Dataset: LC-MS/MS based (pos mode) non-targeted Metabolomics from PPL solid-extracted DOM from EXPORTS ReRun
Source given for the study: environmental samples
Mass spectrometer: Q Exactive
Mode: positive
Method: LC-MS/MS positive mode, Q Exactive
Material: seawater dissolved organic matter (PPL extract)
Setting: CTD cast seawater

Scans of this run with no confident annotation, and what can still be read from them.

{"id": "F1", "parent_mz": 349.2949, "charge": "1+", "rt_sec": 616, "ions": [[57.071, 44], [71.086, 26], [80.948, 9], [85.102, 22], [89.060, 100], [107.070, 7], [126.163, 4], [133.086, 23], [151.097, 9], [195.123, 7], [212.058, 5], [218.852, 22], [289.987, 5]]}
Likely 2-[2-[2-(2-undecoxyethoxy)ethoxy]ethoxy]ethanol, CCCCCCCCCCCOCCOCCOCCOCCO or a close isomer (C19H40O5, [M+H]+). Likely class: Organooxygen compounds.
Ranked candidates for C19H40O5 [M+H]+: 2-[2-[2-(2-undecoxyethoxy)ethoxy]ethoxy]ethanol, CCCCCCCCCCCOCCOCCOCCOCCO 71%; something else 29%

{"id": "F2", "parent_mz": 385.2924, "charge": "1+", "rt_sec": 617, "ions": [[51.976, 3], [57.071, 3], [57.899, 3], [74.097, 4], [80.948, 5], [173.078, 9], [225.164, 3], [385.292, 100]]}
The ion is C20H42NaO5+. This ion alone may not settle the call.

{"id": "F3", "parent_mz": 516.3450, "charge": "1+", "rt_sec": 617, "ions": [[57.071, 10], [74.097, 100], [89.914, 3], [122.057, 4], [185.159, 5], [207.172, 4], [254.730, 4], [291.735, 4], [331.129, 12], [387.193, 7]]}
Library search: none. Formula: undetermined. Fragments with one fitting formula: 74.097 C4H12N+, 57.071 C4H9+.

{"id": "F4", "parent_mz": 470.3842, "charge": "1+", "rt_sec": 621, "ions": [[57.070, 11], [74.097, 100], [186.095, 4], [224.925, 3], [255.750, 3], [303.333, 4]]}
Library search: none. Candidate ion formulas, none certain: C27H52NO5+ (51% of fragment height). The first would be C27H51NO5 as [M+H]+. Under C27H52NO5+: fragments: 74.097 C4H12N+, 57.070 C4H9+.

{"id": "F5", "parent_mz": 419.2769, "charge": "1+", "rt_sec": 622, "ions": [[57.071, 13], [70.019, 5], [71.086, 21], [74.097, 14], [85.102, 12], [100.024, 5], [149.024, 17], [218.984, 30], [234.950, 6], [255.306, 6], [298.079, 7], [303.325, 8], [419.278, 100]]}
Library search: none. Formula: undetermined. Fragments with one fitting formula: 85.102 C6H13+, 74.097 C4H12N+, 71.086 C5H11+.

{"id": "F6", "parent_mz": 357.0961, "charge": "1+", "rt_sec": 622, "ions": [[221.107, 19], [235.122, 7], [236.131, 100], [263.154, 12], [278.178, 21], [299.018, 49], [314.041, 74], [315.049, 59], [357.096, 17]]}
Ion formula probably C19H22BrN2+.

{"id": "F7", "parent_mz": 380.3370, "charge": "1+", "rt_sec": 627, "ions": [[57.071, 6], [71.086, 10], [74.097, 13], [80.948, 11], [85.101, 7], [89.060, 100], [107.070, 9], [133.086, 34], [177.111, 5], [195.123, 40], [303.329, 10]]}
Likely 3,6,9,12-Tetraoxatetracosan-1-ol, CCCCCCCCCCCCOCCOCCOCCOCCO or a close isomer (C20H42O5, [M+NH4]+). Likely class: Organooxygen compounds.
Ranked candidates for C20H42O5 [M+NH4]+: 3,6,9,12-Tetraoxatetracosan-1-ol, CCCCCCCCCCCCOCCOCCOCCOCCO 79%; 2-[2-[2-[2-(5-methylundecoxy)ethoxy]ethoxy]ethoxy]ethanol, CCCCCCC(C)CCCCOCCOCCOCCOCCO 5%; something else 16%

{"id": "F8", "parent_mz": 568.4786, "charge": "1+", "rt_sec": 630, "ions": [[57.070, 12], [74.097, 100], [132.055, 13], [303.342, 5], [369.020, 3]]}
The ion is C30H66NO8+. Likely class: Organooxygen compounds. This scan alone may not settle the call.

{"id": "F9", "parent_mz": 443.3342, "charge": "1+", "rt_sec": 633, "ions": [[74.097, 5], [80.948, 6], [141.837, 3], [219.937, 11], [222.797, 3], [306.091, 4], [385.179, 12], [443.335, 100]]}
Ion formula probably C23H48NaO6+. This ion alone may not settle the call.

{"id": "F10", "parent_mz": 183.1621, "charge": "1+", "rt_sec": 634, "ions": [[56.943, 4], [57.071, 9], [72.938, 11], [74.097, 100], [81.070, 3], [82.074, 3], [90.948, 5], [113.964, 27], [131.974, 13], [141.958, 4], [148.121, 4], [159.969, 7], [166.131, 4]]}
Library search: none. Formula: undetermined. Fragments with one fitting formula: 74.097 C4H12N+.

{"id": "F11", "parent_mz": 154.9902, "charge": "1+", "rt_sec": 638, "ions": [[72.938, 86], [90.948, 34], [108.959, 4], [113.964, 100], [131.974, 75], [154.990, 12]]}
Reads as inorganic or metal-containing ion.

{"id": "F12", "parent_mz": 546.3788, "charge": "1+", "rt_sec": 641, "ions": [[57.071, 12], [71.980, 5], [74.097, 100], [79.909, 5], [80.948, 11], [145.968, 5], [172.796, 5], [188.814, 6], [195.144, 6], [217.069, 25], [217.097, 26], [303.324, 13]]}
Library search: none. Formula: undetermined. Fragments with one fitting formula: 74.097 C4H12N+, 57.071 C4H9+.

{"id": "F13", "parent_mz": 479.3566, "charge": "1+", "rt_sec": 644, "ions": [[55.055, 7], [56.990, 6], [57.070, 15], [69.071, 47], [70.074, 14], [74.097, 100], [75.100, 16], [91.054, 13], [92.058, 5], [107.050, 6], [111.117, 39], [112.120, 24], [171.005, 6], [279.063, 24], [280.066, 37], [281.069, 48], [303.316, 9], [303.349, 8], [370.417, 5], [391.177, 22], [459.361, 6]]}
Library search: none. Formula: undetermined. Fragments with one fitting formula: 111.117 C8H15+, 91.054 C7H7+, 74.097 C4H12N+, 57.070 C4H9+.

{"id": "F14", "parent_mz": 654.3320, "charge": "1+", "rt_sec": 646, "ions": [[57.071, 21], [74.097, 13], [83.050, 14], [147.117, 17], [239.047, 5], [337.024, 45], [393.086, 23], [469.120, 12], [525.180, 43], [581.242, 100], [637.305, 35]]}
Fragment formulas: 337.024 C11H15O8P2+, 147.117 C11H15+, 83.050 C5H7O+, 57.071 C4H9+. Ion formula probably C33H54NO8P2+.

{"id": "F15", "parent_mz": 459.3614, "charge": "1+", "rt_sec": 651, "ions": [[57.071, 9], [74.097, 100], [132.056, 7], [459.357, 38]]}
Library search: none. Candidate ion formulas, none certain: C25H51N2O3S+ (52% of fragment height). Fragments with one fitting formula: 132.056 C7H6N3+, 74.097 C4H12N+.

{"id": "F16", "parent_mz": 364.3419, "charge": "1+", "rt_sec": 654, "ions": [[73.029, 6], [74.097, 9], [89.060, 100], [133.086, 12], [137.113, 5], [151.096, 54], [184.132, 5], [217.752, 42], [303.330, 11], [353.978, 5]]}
Fragment formulas: 151.096 C6H15O4+, 73.029 C3H5O2+. Ion C20H46NO4+, likely [M+NH4]+ of C20H42O4; structure open.
Ranked candidates for C20H42O4 [M+NH4]+: 2-[2-(2-tetradecoxyethoxy)ethoxy]ethanol, CCCCCCCCCCCCCCOCCOCCOCCO 51%; 2-[2-(2-tetradecan-2-yloxyethoxy)ethoxy]ethanol, CCCCCCCCCCCCC(C)OCCOCCOCCO 5%; something else 44%

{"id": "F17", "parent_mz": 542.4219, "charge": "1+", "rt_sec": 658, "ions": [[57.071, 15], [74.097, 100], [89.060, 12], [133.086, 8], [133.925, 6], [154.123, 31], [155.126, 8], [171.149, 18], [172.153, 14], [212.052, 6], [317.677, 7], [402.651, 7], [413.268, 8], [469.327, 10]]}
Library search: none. Candidate ion formulas, none certain: C34H56NO4+ (36% of fragment height). Fragments with one fitting formula: 154.123 C9H16NO+, 89.060 C4H9O2+, 74.097 C4H12N+.

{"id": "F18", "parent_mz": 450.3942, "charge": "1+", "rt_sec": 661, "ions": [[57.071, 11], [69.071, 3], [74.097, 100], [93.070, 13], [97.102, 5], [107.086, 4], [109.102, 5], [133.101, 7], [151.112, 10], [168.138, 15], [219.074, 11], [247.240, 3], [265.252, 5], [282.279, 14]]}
Peaks explained: 282.279 C18H36NO+, 168.138 C10H18NO+, 93.070 C7H9+, 74.097 C4H12N+. Ion formula probably C28H52NO3+.

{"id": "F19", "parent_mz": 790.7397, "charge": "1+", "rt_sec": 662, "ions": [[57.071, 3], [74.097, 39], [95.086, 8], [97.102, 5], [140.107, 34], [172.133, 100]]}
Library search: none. Formula: undetermined. Fragments with one fitting formula: 172.133 C9H18NO2+, 140.107 C8H14NO+, 95.086 C7H11+, 74.097 C4H12N+.
